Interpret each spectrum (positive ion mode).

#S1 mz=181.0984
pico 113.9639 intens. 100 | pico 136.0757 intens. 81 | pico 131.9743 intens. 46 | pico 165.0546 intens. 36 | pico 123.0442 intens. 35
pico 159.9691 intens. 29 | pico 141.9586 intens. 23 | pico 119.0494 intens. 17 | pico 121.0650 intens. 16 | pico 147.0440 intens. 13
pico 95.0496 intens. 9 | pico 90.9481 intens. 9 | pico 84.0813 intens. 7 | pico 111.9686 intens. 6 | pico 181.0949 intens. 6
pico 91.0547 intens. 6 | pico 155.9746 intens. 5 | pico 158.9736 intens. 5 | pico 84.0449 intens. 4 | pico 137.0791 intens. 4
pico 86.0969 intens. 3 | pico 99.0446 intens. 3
Tentative composition C9H13N2O2+. Much of the strong signal is not assigned to this ion. tR 0.5 min.

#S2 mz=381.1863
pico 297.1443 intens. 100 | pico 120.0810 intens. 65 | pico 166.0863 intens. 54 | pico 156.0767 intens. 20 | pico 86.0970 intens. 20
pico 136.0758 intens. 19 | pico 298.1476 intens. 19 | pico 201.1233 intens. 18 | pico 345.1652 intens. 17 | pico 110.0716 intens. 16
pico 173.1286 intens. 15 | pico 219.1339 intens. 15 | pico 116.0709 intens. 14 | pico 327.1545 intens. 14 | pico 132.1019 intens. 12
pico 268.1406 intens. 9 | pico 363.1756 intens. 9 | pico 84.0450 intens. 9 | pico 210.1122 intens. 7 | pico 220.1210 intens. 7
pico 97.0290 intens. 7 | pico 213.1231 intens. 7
Neutral losses: 2 H2O to 345.1652, 3 H2O to 327.1545, C6H10O5 to 219.1339, C6H12O6 to 201.1233. By mass alone: 173.1286 C8H17N2O2+, 156.0767 C6H10N3O2+, 136.0758 C8H10NO+, 132.1019 C6H14NO2+, 120.0810 C8H10N+, 116.0709 C5H10NO2+, 110.0716 C5H8N3+, 97.0290 C5H5O2+, 86.0970 C5H12N+, 84.0450 C4H6NO+. Often a marker: 136.0758 (tyrosine immonium), 120.0810 (phenylalanine immonium), 110.0716 (histidine immonium); isomers are possible. tR 0.5 min.

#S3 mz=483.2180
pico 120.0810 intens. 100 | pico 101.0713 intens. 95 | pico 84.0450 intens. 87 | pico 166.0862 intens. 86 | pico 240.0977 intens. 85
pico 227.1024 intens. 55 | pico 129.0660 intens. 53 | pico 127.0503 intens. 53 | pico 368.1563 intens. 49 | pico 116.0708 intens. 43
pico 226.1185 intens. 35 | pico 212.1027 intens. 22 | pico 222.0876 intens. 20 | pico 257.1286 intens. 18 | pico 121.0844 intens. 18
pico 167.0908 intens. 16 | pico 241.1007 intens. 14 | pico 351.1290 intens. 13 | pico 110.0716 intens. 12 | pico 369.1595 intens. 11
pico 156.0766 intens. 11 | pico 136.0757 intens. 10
Ion C20H31N6O8+, likely [M+H]+ of C20H30N6O8; structure open. Estimated probability 0.89. tR 0.6 min.
Possible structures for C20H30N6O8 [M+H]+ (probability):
NC(=O)CCC(NC(=O)C1CCC(=O)N1)C(=O)NC(CCC(N)=O)C(=O)N1CCCC1C(=O)O (in silico): 0.20
none of these: 0.80
Peak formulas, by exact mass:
84.0450: C4H6NO+
101.0713: C4H9N2O+
110.0716: C5H8N3+
116.0708: C5H10NO2+
120.0810: C8H10N+
127.0503: C5H7N2O2+
129.0660: C5H9N2O2+
136.0757: C8H10NO+
156.0766: C6H10N3O2+
166.0862: C9H12NO2+
212.1027: C9H14N3O3+
222.0876: C10H12N3O3+
226.1185: C10H16N3O3+
227.1024: C10H15N2O4+
240.0977: C10H14N3O4+
257.1286: C15H17N2O2+
351.1290: C15H19N4O6+
368.1563: C15H22N5O6+

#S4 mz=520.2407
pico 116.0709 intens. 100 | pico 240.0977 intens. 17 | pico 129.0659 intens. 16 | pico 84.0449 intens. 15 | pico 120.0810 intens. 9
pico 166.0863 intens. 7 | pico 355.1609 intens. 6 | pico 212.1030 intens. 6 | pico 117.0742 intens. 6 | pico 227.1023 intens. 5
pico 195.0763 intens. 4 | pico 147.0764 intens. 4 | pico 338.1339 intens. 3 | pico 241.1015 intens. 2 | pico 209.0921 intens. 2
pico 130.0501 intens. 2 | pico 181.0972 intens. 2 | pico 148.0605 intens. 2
Ion C24H34N5O8+, likely [M+H]+ of C24H33N5O8; structure open. Estimated probability 0.74. tR 0.6 min.
Peak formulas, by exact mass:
84.0449: C4H6NO+
116.0709: C5H10NO2+
120.0810: C8H10N+
129.0659: C5H9N2O2+
166.0863: C9H12NO2+
212.1030: C9H14N3O3+
227.1023: C10H15N2O4+
240.0977: C10H14N3O4+
355.1609: C15H23N4O6+

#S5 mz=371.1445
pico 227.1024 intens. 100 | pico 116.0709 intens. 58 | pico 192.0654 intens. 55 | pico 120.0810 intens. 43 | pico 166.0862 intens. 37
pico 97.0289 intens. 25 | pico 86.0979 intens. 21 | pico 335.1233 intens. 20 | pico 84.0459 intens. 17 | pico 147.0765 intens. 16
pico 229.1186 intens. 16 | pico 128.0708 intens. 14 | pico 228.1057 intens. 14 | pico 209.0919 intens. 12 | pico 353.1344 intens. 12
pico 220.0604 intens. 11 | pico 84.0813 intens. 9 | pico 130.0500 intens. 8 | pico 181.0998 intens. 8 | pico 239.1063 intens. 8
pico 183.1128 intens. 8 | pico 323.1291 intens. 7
Tentative composition C16H23N2O8+. Estimated probability 0.50. tR 0.6 min.
Peak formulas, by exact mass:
84.0813: C5H10N+
97.0289: C5H5O2+
116.0709: C5H10NO2+
120.0810: C8H10N+
128.0708: C6H10NO2+
130.0500: C5H8NO3+
147.0765: C5H11N2O3+
166.0862: C9H12NO2+
183.1128: C9H15N2O2+
192.0654: C10H10NO3+
209.0919: C10H13N2O3+
220.0604: C11H10NO4+
227.1024: C10H15N2O4+
229.1186: C10H17N2O4+
335.1233: C16H19N2O6+
353.1344: C16H21N2O7+

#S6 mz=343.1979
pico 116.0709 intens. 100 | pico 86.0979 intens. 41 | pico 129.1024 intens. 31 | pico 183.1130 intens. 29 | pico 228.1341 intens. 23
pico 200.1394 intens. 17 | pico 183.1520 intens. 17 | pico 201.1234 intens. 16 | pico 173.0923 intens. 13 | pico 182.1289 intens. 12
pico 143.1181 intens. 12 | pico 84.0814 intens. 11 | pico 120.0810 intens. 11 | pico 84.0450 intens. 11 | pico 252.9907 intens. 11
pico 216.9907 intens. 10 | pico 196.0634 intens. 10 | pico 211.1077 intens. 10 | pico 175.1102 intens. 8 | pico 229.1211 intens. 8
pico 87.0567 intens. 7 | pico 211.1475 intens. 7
Ion C15H27N4O5+, likely [M+H]+ of C15H26N4O5; structure open. Estimated probability 0.80. tR 0.6 min.
Possible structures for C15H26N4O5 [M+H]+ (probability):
Leu-Asn-Pro, CC(C)CC(N)C(=O)NC(CC(N)=O)C(=O)N1CCCC1C(=O)O: 0.10
Ile-Asn-Pro, CCC(C)C(N)C(=O)NC(CC(N)=O)C(=O)N1CCCC1C(=O)O: 0.07
CC(C)CC(N)C(=O)NCC(=O)NCC(=O)N1CCCC1C(=O)O: 0.05
none of these: 0.78
Peak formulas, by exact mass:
84.0450: C4H6NO+
84.0814: C5H10N+
116.0709: C5H10NO2+
120.0810: C8H10N+
129.1024: C6H13N2O+
143.1181: C7H15N2O+
173.0923: C7H13N2O3+
182.1289: C9H16N3O+
183.1130: C9H15N2O2+
196.0634: C12H8N2O+•
200.1394: C9H18N3O2+
201.1234: C9H17N2O3+
211.1077: C10H15N2O3+
228.1341: C10H18N3O3+

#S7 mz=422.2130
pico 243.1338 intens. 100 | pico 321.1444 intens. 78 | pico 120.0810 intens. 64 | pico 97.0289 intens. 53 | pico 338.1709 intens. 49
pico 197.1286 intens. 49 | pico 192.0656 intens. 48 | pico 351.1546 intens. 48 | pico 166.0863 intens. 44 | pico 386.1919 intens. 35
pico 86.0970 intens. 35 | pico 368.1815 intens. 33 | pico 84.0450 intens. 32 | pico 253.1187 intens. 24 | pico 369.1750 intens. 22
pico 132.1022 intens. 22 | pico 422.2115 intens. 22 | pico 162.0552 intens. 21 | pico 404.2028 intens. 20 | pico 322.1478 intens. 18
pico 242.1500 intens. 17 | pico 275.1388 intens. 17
Neutral losses: H2O to 404.2028, 2 H2O to 386.1919, 3 H2O to 368.1815, C6H12O6 to 242.1500. By mass alone: 132.1022 C6H14NO2+, 120.0810 C8H10N+, 97.0289 C5H5O2+, 86.0970 C5H12N+, 84.0450 C4H6NO+. Often a marker: 120.0810 (phenylalanine immonium), 86.0970 (leucine or isoleucine immonium), 84.0450 (glutamate or glutamine fragment); isomers are possible. Ranked ion formulas (unconfirmed): C17H32N3O9+ (93% of fragment height). tR 0.6 min.

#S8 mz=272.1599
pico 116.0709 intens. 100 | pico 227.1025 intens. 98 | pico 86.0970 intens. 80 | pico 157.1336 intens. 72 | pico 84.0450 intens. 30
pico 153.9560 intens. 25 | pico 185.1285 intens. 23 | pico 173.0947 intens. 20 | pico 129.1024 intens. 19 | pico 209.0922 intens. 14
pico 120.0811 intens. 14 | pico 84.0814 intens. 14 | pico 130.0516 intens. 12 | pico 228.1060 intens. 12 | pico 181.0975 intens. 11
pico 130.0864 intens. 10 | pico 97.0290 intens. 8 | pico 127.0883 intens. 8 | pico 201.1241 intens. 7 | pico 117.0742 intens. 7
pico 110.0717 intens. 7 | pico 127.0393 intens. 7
Ion C12H22N3O4+, likely [M+H]+ of C12H21N3O4; structure open. Estimated probability 0.82. tR 0.6 min.
Peak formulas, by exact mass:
84.0450: C4H6NO+
84.0814: C5H10N+
86.0970: C5H12N+
97.0290: C5H5O2+
110.0717: C5H8N3+
116.0709: C5H10NO2+
120.0811: C8H10N+
127.0393: C6H7O3+
129.1024: C6H13N2O+
130.0864: C6H12NO2+
157.1336: C8H17N2O+
173.0947: C10H11N3+•
181.0975: C9H13N2O2+
185.1285: C9H17N2O2+
201.1241: C9H17N2O3+
209.0922: C10H13N2O3+
227.1025: C10H15N2O4+

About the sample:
Listed for the study as a whole: Homo sapiens, environmental samples
Mass spectrometer: Orbitrap (Q-Exactive)
Study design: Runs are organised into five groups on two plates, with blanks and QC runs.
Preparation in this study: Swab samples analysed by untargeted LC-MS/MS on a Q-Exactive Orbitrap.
Material: swab
MassIVE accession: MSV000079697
